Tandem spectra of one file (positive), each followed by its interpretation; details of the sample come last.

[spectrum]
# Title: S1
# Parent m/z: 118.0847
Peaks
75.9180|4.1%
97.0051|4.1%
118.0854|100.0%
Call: Best ion formula, uncertain: C5H12NO2+. This scan alone may not settle the call. Retention time: 10.9 min.

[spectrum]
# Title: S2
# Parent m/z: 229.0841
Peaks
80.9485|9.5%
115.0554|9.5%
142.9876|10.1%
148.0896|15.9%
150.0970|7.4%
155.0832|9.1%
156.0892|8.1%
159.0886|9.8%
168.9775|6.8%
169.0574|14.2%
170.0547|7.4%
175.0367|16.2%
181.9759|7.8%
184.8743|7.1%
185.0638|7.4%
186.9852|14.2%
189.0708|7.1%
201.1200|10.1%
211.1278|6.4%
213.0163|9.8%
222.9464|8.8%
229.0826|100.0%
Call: The ion is C14H13O3+. This scan alone may not settle the call. Retention time: 12.1 min.

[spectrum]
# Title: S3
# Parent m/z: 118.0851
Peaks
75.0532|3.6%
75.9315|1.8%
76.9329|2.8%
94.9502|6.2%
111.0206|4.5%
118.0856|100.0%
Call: Best ion formula, uncertain: C5H12NO2+. Retention time: 12.2 min.

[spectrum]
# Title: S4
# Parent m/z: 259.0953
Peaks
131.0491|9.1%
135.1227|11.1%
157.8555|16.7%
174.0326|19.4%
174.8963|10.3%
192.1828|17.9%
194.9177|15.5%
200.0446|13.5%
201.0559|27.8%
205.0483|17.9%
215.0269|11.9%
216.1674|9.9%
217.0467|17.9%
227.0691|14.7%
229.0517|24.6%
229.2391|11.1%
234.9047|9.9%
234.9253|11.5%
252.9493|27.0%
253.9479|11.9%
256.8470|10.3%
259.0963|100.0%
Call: Best ion formula, uncertain: C15H15O4+. Retention time: 10.7 min.

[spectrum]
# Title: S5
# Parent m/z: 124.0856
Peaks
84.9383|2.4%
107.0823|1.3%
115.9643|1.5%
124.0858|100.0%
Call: Best ion formula, uncertain: C6H10N3+. Retention time: 11.1 min.

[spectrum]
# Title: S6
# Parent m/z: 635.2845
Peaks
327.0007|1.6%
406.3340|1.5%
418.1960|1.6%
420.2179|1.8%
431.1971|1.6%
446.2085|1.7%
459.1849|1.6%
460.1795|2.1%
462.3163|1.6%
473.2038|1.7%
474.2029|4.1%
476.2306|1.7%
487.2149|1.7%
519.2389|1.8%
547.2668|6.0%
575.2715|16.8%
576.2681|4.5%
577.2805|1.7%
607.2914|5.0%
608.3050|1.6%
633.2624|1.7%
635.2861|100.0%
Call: Likely formula C37H38N4O6 ([M+H]+, ion C37H39N4O6+). Class: Tetrapyrroles and derivatives. This scan alone may not settle the call. Retention time: 10.4 min.
Peaks:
  519.2389 C32H31N4O3+ (C5H8O3 lost)
  547.2668 C34H35N4O3+ (C3H4O3 lost)
  577.2805 C35H37N4O4+ (C2H2O2 lost)
  607.2914 C36H39N4O5+ (CO lost)
  635.2861 C37H39N4O6+ (precursor)

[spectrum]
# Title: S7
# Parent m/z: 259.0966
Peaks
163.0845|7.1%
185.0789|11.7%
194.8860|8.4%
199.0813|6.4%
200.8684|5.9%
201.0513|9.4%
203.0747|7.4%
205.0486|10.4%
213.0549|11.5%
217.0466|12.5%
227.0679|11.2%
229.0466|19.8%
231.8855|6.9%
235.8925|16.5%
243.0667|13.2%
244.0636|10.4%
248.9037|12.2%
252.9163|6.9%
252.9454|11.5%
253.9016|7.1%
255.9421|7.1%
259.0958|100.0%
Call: The ion is C15H15O4+. This scan alone may not settle the call. Retention time: 11.3 min.

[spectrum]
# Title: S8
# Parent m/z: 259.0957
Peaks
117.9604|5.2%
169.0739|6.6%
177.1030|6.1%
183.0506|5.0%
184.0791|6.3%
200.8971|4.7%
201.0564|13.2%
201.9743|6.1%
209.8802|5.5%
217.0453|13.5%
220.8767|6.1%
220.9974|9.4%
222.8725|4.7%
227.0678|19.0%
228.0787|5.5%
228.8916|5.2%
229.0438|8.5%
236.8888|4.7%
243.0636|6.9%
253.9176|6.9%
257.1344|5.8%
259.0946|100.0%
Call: Best ion formula, uncertain: C15H15O4+. Retention time: 12.0 min.

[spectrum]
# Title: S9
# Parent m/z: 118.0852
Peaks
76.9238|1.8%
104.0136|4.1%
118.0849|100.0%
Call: Best ion formula, uncertain: C5H12NO2+. This scan alone may not settle the call. Retention time: 10.3 min.

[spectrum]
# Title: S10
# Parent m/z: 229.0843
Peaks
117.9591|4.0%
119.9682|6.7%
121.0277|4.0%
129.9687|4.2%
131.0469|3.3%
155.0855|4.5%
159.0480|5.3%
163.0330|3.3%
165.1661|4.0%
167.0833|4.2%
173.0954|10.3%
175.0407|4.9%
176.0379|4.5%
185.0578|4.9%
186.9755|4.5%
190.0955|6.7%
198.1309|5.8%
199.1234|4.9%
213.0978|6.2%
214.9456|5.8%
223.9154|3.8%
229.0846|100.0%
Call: Best ion formula, uncertain: C14H13O3+. Retention time: 10.9 min.

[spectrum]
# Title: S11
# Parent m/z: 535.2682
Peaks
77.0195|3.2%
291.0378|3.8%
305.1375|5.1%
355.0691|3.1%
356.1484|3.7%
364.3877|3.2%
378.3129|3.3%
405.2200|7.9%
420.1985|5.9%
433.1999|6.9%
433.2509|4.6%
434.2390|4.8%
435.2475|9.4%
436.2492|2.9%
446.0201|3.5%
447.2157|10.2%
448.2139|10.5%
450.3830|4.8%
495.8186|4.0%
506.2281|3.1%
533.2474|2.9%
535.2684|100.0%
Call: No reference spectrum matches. Formula: undetermined. Retention time: 10.2 min.

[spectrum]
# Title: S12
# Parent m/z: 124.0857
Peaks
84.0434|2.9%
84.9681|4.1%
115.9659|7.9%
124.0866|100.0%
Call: Best ion formula, uncertain: C6H10N3+. Retention time: 10.6 min.

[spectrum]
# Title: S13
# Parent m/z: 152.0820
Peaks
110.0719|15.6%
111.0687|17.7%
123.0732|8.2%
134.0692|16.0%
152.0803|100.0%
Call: Best ion formula, uncertain: C7H10N3O+. Retention time: 12.6 min.
Possible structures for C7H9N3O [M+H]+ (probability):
  N-(5-amino-2-pyridinyl)acetamide, CC(=O)Nc1ccc(N)cn1 (30%)
  none of these (70%)
Peaks:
  134.0692 C7H8N3+ (H2O lost)
  152.0803 C7H10N3O+ (precursor)

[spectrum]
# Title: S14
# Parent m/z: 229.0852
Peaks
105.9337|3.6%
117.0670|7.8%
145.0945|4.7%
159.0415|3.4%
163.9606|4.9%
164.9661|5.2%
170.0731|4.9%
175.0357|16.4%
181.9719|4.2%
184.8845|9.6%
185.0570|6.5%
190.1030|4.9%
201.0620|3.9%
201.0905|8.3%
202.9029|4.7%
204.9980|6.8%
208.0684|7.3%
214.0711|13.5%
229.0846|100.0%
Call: Best ion formula, uncertain: C14H13O3+. This scan alone may not settle the call. Retention time: 11.4 min.

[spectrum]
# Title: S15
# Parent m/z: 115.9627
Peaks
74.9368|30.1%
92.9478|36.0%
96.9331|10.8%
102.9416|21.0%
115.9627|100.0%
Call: Reads as inorganic or metal-containing ion. This scan alone may not settle the call. Retention time: 11.1 min.

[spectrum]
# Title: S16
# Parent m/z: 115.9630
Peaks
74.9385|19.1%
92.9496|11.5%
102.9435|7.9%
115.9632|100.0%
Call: Reads as inorganic or metal-containing ion. This scan alone may not settle the call. Retention time: 12.2 min.

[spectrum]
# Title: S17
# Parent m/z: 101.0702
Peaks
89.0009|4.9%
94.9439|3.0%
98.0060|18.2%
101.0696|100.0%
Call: Best ion formula, uncertain: C4H9N2O+. This scan alone may not settle the call. Retention time: 12.4 min.

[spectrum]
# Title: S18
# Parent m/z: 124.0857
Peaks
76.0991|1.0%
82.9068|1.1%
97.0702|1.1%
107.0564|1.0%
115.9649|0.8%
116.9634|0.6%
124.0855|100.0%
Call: The ion is C6H10N3+. This scan alone may not settle the call. Retention time: 11.8 min.

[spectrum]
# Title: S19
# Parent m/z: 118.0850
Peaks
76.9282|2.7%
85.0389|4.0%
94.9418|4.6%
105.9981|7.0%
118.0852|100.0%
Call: Best ion formula, uncertain: C5H12NO2+. Retention time: 12.5 min.

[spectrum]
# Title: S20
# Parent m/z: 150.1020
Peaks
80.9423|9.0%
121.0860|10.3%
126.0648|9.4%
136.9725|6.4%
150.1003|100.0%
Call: Best ion formula, uncertain: C8H12N3+. This scan alone may not settle the call. Retention time: 12.7 min.

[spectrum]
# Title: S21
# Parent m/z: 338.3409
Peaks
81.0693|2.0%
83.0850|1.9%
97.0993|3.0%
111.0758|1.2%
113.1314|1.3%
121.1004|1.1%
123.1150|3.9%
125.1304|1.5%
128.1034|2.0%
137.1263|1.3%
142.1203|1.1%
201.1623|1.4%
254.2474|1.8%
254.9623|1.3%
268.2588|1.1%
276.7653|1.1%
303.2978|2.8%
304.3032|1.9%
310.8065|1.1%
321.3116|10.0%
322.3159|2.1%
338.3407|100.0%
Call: Tentatively the lipid FA 22:1 amide (C22H43NO, [M+H]+). Retention time: 11.4 min.
Peaks:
  81.0693 C6H9+
  83.0850 C6H11+
  97.0993 C7H13+
  113.1314 C8H17+
  121.1004 C9H13+
  123.1150 C9H15+
  125.1304 C9H17+
  142.1203 C8H16NO+ (C14H28 lost)
  254.2474 C16H32NO+ (C6H12 lost)
  268.2588 C17H34NO+ (C5H10 lost)
  321.3116 C22H41O+ (NH3 lost)
  338.3407 C22H44NO+ (precursor)

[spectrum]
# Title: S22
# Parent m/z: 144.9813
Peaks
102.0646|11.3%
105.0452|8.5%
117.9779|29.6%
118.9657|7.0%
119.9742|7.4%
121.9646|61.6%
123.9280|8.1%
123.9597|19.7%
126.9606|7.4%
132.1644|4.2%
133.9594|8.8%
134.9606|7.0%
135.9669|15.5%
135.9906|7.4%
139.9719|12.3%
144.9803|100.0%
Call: Reads as inorganic or metal-containing ion. Retention time: 12.3 min.

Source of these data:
Sample origin: Citrus sinensis
MS platform: maXis 4G
Preparation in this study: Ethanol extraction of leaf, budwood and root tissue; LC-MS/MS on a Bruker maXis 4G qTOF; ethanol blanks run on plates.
Setting: orchard grove
Strain: Valencia scion
Disease rating: 5
Material: Roots
Genotype: rootstock Swingle
Extract: ethanol
Study: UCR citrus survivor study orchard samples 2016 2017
